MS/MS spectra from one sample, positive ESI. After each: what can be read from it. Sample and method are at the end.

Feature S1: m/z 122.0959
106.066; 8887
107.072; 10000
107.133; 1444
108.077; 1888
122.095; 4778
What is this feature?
[M+H]+ of C8H11N; best candidate, uncertain: N,N-Dimethylaniline, CN(C)c1ccccc1. Confidence 0.65. Retention time: 442 s.
Peak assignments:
  m/z 106.066 C7H8N+ (loss of CH4)
  m/z 122.095 precursor
Candidates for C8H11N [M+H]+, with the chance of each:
  N,N-Dimethylaniline, CN(C)c1ccccc1 0.65
  other 0.35

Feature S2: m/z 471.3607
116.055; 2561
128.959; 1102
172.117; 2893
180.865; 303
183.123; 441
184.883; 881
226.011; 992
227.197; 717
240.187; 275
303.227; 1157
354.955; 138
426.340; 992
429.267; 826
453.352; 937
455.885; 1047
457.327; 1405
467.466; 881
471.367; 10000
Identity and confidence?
Precursor loses H2O to 453.352, CH3NO to 426.340. Retention time: 447 s.

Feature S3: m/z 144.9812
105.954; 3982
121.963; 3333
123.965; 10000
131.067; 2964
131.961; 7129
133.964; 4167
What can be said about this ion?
Likely inorganic or metal-containing ion. Confidence 0.80. Retention time: 449 s.

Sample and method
Acquired on: maXis
Method: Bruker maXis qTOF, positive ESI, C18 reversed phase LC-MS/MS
Material: natural product library compound MLS001140519
Run type: standard
Title: NIH Natural Products Library
Repository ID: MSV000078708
